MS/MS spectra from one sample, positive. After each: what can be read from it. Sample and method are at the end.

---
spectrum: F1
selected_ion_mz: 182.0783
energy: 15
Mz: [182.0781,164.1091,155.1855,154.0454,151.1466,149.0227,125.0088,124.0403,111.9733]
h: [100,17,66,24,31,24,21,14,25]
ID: Ion formula C7H13NNaO3+; adduct and structure open. Another ion of the same compound would help confirm this. Much of the strong signal is not assigned to this ion. Retention time: 0.7 min.

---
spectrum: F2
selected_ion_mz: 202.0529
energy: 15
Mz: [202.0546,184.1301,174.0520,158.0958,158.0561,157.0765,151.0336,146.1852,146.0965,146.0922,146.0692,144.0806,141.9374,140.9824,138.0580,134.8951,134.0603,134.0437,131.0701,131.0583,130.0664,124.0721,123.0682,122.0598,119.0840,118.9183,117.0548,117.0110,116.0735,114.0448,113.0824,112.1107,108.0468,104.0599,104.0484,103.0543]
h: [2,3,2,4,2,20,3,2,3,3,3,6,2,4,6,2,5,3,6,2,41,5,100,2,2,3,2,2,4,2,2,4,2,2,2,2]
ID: Ion formula probably C8H12NO3S+. Estimated probability 0.57. Retention time: 1.3 min.
Peak formulas, by exact mass: 202.0546 = C8H12NO3S+ (precursor); 134.0603 = C8H8NO+ (H4O2S lost)

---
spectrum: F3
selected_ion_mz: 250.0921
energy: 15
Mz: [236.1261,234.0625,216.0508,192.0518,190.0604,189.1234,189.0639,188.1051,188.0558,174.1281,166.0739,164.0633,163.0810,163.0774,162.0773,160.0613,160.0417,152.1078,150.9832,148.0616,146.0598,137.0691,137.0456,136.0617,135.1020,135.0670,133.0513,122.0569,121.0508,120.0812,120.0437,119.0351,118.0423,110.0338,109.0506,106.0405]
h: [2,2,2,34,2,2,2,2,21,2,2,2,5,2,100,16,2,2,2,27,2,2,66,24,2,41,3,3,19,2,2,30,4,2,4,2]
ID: Ion C10H12N5O3+, likely [M+H]+ of C10H11N5O3; structure open. Estimated probability 0.80. Retention time: 1.9 min.
Peak formulas, by exact mass: 192.0518 = C7H6N5O2+ (C3H6O lost); 188.0558 = C8H6N5O+ (C2H6O2 lost); 162.0773 = C7H8N5+ (C3H4O3 lost); 160.0613 = C7H6N5+ (C3H6O3 lost); 148.0616 = C6H6N5+ (C4H6O3 lost); 137.0456 = C5H5N4O+ (C5H7NO2 lost); 136.0617 = C5H6N5+ (C5H6O3 lost); 135.0670 = C6H7N4+ (C4H5NO3 lost); 121.0508 = C5H5N4+ (C5H7NO3 lost); 119.0351 = C5H3N4+ (C5H9NO3 lost)

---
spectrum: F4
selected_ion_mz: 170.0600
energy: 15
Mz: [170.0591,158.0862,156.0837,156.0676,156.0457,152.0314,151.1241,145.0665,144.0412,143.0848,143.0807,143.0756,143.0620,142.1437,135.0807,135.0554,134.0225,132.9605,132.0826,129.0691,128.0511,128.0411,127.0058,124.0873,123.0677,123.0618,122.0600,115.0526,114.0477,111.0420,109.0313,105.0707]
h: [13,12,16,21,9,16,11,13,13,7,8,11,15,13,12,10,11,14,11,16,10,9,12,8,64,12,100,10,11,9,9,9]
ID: Ion formula probably C11H8NO+. May be an in-source fragment. Much of the strong signal is not assigned to this ion. Retention time: 2.1 min.

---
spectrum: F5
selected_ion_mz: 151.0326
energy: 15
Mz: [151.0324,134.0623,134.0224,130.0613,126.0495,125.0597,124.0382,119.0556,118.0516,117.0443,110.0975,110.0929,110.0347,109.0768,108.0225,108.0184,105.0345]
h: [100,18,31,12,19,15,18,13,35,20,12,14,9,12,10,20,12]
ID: Ion formula probably C7H7N2S+. Retention time: 2.1 min.

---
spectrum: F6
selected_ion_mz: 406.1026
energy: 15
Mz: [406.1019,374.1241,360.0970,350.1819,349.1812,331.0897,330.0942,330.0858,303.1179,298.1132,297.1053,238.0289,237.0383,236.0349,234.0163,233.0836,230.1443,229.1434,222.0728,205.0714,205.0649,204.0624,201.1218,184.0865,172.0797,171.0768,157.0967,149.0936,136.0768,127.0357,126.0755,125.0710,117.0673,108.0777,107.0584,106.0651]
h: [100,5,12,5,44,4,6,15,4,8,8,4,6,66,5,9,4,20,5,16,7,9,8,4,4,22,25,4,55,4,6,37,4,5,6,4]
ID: Precursor loses CH2O2 to 360.0970. Low-mass fragments fit 136.0768 C8H10NO+, 106.0651 C7H8N+. No formula scored well. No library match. Retention time: 2.3 min.

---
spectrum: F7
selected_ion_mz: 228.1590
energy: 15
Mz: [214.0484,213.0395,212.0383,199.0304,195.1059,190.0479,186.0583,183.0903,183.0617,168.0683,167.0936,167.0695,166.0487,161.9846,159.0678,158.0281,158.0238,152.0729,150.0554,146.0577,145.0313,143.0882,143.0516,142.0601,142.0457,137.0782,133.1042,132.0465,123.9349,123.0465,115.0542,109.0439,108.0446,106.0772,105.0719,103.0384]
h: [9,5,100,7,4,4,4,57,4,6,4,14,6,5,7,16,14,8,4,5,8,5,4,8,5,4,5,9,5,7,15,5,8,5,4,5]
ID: Ion formula probably C12H22NO3+. Much of the strong signal is not assigned to this ion. Retention time: 2.3 min.

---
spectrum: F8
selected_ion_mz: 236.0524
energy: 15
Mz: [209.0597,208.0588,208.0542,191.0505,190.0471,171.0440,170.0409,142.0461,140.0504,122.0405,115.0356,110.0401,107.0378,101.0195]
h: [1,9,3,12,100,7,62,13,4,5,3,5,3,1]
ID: Precursor loses CH2O2 to 190.0471. Formula candidates: C7H14N3O2S2+, score 0.18. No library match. Retention time: 2.3 min.

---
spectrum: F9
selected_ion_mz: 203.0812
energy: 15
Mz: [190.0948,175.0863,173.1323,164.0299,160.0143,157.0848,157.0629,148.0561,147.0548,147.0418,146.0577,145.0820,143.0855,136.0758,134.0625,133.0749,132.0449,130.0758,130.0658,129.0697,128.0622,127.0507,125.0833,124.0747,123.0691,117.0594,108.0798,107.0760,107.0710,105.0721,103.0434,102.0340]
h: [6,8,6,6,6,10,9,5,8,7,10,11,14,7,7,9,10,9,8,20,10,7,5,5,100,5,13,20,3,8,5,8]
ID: Ion formula probably C11H11N2O2+. Another ion of the same compound would help confirm this. Estimated probability 0.68. Retention time: 2.4 min.
Peak formulas, by exact mass: 175.0863 = C10H11N2O+ (CO lost); 147.0548 = C8H7N2O+ (C3H4O lost); 136.0758 = C8H10NO+ (C3HNO lost); 133.0749 = C8H9N2+ (C3H2O2 lost); 132.0449 = C8H6NO+ (C3H5NO lost); 130.0658 = C9H8N+ (C2H3NO2 lost); 129.0697 = C10H9+ (CH2N2O2 lost); 127.0507 = C5H7N2O2+ (C6H4 lost); 102.0340 = C7H4N+ (C4H7NO2 lost)

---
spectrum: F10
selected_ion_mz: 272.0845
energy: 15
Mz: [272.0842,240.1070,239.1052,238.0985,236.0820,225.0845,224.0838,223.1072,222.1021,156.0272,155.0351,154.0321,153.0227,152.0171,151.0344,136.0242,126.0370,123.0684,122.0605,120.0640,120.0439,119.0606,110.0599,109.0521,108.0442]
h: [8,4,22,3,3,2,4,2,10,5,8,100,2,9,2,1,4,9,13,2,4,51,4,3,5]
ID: Tentatively Cc1c(CSc2nc3ccccc3[nH]2)[nH]ccc1=O (C14H13N3OS, [M+H]+). Likely class: Benzimidazoles. Estimated probability 0.69. Retention time: 2.7 min.
Peak formulas, by exact mass: 272.0842 = C14H14N3OS+ (precursor); 222.1021 = C14H12N3+ (H2OS lost); 154.0321 = C7H8NOS+ (C7H6N2 lost); 152.0171 = C7H6NOS+ (C7H8N2 lost); 122.0605 = C7H8NO+ (C7H6N2S lost); 119.0606 = C7H7N2+ (C7H7NOS lost); 108.0442 = C6H6NO+ (C8H8N2S lost)
Possible structures for C14H13N3OS [M+H]+ (probability): Cc1c(CSc2nc3ccccc3[nH]2)[nH]ccc1=O, p=0.69; something else, p=0.31

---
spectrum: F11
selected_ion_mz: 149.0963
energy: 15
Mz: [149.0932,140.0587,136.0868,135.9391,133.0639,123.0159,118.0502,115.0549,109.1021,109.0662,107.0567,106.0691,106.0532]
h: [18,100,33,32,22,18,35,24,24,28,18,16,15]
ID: Ion formula probably C10H13O+. A better scan would help confirm this. Much of the strong signal is not assigned to this ion. Retention time: 2.7 min.

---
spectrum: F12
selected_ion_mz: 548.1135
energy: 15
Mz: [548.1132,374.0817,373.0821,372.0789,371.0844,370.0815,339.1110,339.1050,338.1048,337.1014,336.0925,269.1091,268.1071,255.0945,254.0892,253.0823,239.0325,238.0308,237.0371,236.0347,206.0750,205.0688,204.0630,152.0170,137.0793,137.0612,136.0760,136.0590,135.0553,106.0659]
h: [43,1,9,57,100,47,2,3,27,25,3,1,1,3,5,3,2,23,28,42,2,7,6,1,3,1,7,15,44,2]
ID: Ion formula probably C22H23F3N3O8S+. The selected precursor is its M+2 isotope peak. Estimated probability 0.59. Retention time: 2.8 min.

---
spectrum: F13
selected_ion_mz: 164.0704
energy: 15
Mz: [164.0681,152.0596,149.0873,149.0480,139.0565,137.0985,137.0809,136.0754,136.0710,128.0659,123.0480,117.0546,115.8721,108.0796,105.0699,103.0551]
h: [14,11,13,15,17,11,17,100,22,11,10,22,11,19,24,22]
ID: Ion formula probably C9H10NO2+. Estimated probability 0.89. Retention time: 3.6 min.
Peak formulas, by exact mass: 136.0754 = C8H10NO+ (CO lost); 108.0796 = C7H10N+ (C2O2 lost); 105.0699 = C8H9+ (CHNO2 lost); 103.0551 = C8H7+ (CH3NO2 lost)
Possible structures (probability): Adrenalone, CNCC(=O)c1ccc(O)c(O)c1 as [M+H-H2O]+, p=0.17; 1-methyl-6,7-dihydroindole-2,3-dione, CN1C(=O)C(=O)C2=C1CCC=C2 as [M+H]+, p=0.12; 1-methyl-4,5-dihydroindole-2,3-dione, CN1C(=O)C(=O)C2=C1C=CCC2 as [M+H]+, p=0.06; COc1cc2n(c(=O)c1)C=CC2 as [M+H]+ (in silico), p=0.03; something else, p=0.62

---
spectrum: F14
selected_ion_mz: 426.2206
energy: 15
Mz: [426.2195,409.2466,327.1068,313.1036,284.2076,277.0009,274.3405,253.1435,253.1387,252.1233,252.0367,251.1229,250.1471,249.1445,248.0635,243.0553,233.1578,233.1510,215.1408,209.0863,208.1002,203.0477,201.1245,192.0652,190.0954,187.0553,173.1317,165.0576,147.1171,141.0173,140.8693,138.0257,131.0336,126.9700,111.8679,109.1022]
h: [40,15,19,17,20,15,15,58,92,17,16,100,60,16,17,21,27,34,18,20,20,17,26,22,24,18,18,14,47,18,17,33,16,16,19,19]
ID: Low-mass fragments fit 147.1171 C11H15+, 109.1022 C8H13+. No formula scored well. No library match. Retention time: 3.7 min.

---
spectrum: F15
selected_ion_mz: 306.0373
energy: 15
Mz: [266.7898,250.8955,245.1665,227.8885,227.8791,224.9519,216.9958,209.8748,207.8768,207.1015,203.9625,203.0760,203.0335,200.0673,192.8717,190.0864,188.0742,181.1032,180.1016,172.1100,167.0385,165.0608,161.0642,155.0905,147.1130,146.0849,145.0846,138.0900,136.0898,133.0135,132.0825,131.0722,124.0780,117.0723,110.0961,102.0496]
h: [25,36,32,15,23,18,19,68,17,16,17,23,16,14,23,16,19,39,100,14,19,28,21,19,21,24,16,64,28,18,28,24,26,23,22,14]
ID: Ion formula C10H12F3NNaO3S+; adduct and structure open. Another ion of the same compound would help confirm this. Much of the strong signal is not assigned to this ion. Retention time: 4.0 min.

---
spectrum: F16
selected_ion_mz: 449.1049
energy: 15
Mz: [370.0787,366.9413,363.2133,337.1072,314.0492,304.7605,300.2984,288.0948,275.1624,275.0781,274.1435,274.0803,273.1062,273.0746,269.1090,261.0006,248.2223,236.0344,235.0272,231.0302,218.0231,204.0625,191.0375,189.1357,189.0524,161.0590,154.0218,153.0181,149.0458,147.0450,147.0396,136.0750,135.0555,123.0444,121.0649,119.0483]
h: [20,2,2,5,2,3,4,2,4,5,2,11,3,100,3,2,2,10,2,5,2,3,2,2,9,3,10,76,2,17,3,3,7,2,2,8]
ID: Ion formula probably C21H21O11+. Likely class: Flavonoids. Estimated probability 0.80. Retention time: 4.1 min.
Peak formulas, by exact mass: 337.1072 = C20H17O5+ (CH4O6 lost); 275.0781 = C11H15O8+ (C10H6O3 lost); 273.0746 = C15H13O5+ (C6H8O6 lost); 231.0302 = C12H7O5+; 153.0181 = C7H5O4+; 147.0450 = C9H7O2+; 119.0483 = C8H7O+

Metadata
Acquired on: Waters SYNAPT G2-S
